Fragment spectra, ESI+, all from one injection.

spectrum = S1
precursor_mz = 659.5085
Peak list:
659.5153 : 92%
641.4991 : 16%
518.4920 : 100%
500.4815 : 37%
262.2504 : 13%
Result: A weak lead: PE-Cer 34:2;O2, C36H71N2O6P, [M+H]+. Eluted at 5.4 min.
Annotated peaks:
- 518.4920 = C34H64NO2+ (loss of C2H8NO4P)
- 641.4991 = C36H70N2O5P+ (loss of H2O)
- 659.5153 = C36H72N2O6P+ precursor

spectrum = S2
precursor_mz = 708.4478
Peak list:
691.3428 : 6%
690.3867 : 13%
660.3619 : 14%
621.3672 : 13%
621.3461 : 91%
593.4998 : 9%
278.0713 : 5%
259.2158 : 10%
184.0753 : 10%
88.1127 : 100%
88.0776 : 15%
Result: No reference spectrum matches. Candidate ion formulas, none certain: C42H62NO8+, score 0.13. Fragments with one fitting formula: 88.1127 C5H14N+. Eluted at 5.4 min.

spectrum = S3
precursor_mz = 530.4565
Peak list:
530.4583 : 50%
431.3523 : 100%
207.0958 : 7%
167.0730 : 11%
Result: C34H60NO3+; most likely C34H59NO3 as [M+H]+. No structure assigned. Eluted at 5.4 min.
Annotated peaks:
- 167.0730 = C12H9N+•
- 431.3523 = C28H47O3+ (loss of C6H13N)
- 530.4583 = C34H60NO3+ precursor

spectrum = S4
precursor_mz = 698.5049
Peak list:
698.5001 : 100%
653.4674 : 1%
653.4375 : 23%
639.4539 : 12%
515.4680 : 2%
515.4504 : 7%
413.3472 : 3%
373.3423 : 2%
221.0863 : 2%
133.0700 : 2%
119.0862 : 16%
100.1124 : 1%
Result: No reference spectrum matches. No formula scored well. Fragments with one fitting formula: 119.0862 C9H11+, 100.1124 C6H14N+. Eluted at 5.4 min.

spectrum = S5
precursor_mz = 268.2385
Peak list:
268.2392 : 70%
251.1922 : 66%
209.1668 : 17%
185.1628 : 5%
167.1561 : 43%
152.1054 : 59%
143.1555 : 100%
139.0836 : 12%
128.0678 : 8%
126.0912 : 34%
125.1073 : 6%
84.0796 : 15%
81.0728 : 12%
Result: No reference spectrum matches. No formula scored well. Fragments with one fitting formula: 143.1555 C8H19N2+, 125.1073 C7H13N2+. Eluted at 5.5 min.

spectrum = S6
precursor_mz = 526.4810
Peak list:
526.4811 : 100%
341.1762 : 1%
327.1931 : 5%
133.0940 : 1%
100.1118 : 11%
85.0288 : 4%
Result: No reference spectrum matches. No formula scored well. Fragments with one fitting formula: 100.1118 C6H14N+, 85.0288 C4H5O2+. Eluted at 5.5 min.

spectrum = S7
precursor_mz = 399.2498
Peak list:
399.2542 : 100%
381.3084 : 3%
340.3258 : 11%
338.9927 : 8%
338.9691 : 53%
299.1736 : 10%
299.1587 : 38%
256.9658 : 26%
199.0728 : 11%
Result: Ion formula C18H40O7P+; adduct and structure open. A better scan would help confirm this. Eluted at 5.5 min.

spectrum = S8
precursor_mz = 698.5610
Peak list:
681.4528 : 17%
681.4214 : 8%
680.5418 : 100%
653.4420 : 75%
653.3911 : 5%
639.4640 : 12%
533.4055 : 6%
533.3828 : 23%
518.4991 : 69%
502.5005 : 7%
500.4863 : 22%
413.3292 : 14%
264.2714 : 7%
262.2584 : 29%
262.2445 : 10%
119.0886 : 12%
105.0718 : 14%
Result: Tentative composition C40H76NO8+. A better scan would help confirm this. Eluted at 5.6 min.

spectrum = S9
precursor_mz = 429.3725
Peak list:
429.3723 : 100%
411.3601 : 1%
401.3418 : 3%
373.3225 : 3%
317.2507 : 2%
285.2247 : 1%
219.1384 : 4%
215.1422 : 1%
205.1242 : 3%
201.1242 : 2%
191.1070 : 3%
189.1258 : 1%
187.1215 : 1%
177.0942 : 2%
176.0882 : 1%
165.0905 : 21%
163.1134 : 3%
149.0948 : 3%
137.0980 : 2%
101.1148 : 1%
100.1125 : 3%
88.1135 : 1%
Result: Ion formula C29H49O2+; adduct and structure open. A better scan would help confirm this. Eluted at 5.7 min.
Possible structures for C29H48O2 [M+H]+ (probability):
- C=C(C)CCCC(C)CCCC(C)CCCC1(C)CCc2c(C)c(O)c(C)c(C)c2O1, p=30%
- C=C(C)C(CCC(C)CCCC(C)C)CCC1(C)CCc2c(C)c(O)c(C)c(C)c2O1, p=3%
- not listed, p=67%
Annotated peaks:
- 165.0905 = C10H13O2+
- 191.1070 = C12H15O2+
- 215.1422 = C15H19O+
- 219.1384 = C14H19O2+
- 401.3418 = C27H45O2+ (loss of C2H4)
- 429.3723 = C29H49O2+ precursor

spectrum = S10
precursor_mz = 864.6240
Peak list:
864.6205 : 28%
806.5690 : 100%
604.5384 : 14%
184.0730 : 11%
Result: A weak lead: Hex2Cer 34:1;O2, C46H87NO13, [M+H]+. The selected precursor is its M+2 isotope peak. Eluted at 5.9 min.

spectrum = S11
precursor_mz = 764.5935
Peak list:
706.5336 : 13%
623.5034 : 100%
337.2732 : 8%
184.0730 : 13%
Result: Tentative composition C45H83NO6P+. Another ion of the same compound would help confirm this. Eluted at 5.9 min.
Annotated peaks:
- 184.0730 = C5H15NO4P+
- 337.2732 = C21H37O3+
- 623.5034 = C37H70NO4P+•
- 706.5336 = C42H75O6P+•

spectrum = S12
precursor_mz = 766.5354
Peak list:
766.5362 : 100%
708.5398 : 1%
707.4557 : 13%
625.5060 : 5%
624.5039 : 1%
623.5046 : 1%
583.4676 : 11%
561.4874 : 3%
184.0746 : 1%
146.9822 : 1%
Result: Ion formula C41H78NNaO8P+; adduct and structure open. Eluted at 5.9 min.

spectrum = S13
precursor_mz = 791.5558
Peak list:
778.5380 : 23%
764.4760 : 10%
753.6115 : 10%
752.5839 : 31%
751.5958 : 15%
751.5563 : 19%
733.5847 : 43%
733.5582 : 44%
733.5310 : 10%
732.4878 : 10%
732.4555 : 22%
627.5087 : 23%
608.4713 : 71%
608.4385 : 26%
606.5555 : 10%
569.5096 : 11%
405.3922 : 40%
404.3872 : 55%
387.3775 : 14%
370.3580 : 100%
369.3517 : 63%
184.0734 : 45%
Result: A weak lead: PS 35:2, C41H76NO10P, [M+NH4]+. Eluted at 5.9 min.
Annotated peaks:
- 184.0734 = C5H15NO4P+
- 369.3517 = C27H45+
- 404.3872 = C27H50NO+

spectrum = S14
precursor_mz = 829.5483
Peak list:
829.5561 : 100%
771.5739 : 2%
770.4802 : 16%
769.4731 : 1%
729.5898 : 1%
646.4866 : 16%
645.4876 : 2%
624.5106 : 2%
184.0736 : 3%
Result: Tentative composition C47H78N2O8P+. Another ion of the same compound would help confirm this. Eluted at 6.0 min.
Annotated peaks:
- 184.0736 = C5H15NO4P+
- 646.4866 = C42H64NO4+ (loss of C5H14NO4P)
- 770.4802 = C44H69NO8P+ (loss of C3H9N)
- 829.5561 = C47H78N2O8P+ precursor

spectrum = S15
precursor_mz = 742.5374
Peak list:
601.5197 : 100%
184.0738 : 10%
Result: Tentative composition C41H77NO8P+. Class: Glycerophospholipids. Eluted at 6.5 min.
Annotated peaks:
- 184.0738 = C5H15NO4P+
- 601.5197 = C39H69O4+ (loss of C2H8NO4P)

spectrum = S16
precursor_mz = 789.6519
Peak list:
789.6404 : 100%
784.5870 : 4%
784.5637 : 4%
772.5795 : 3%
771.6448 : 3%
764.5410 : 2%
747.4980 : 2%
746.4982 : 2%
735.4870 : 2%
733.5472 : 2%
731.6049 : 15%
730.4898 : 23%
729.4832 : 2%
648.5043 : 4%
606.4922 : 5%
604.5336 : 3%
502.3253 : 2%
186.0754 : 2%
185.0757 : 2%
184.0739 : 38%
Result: Tentative composition C44H90N2O7P+. A better scan would help confirm this. Eluted at 6.5 min.
Annotated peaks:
- 184.0739 = C5H15NO4P+
- 731.6049 = C41H84N2O6P+ (loss of C3H6O)
- 789.6404 = C44H90N2O7P+ precursor

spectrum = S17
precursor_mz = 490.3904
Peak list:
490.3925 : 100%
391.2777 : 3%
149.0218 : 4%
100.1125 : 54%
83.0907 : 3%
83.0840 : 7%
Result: C30H52NO4+; most likely C30H51NO4 as [M+H]+. No structure assigned. Class: Steroids and steroid derivatives. A better scan would help confirm this. Eluted at 6.6 min.
Annotated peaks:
- 100.1125 = C6H14N+
- 490.3925 = C30H52NO4+ precursor

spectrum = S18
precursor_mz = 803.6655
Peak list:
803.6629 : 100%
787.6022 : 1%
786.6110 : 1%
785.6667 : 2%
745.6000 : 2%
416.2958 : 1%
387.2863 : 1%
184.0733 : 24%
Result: A weak lead: SM 40:1;O3, C45H91N2O7P, [M+H]+. Eluted at 6.9 min.
Annotated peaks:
- 184.0733 = C5H15NO4P+
- 803.6629 = C45H92N2O7P+ precursor

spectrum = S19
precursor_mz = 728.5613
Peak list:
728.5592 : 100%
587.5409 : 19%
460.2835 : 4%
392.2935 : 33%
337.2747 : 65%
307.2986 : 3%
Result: A weak lead: PE O-36:3, C41H78NO7P, [M+H]+. Eluted at 7.3 min.
Annotated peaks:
- 307.2986 = C21H39O+
- 337.2747 = C21H37O3+
- 460.2835 = C23H43NO6P+
- 587.5409 = C39H71O3+ (loss of C2H8NO4P)
- 728.5592 = C41H79NO7P+ precursor

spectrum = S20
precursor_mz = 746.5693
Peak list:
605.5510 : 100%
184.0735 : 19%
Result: Ion formula C41H81NO8P+; adduct and structure open. Eluted at 7.4 min.
Annotated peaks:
- 184.0735 = C5H15NO4P+
- 605.5510 = C39H73O4+ (loss of C2H8NO4P)

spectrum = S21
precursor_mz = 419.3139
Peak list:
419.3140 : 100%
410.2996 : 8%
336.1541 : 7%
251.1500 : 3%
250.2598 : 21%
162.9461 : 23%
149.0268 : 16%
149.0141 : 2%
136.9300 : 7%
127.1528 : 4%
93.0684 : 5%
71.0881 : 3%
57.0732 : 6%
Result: Tentative composition C26H43O4+. A better scan would help confirm this. Eluted at 7.4 min.

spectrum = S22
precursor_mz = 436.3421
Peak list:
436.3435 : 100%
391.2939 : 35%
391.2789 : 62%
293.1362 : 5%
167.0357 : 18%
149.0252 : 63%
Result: Ion formula C26H46NO4+; adduct and structure open. A better scan would help confirm this. Eluted at 7.5 min.

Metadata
Sample origin: Homo sapiens
Run details: clinical group: scleroderma, high risk, normal pulmonary pressures; treatment: rest; material: plasma; method: reversed-phase LC-MS, positive mode, QTOF
Project: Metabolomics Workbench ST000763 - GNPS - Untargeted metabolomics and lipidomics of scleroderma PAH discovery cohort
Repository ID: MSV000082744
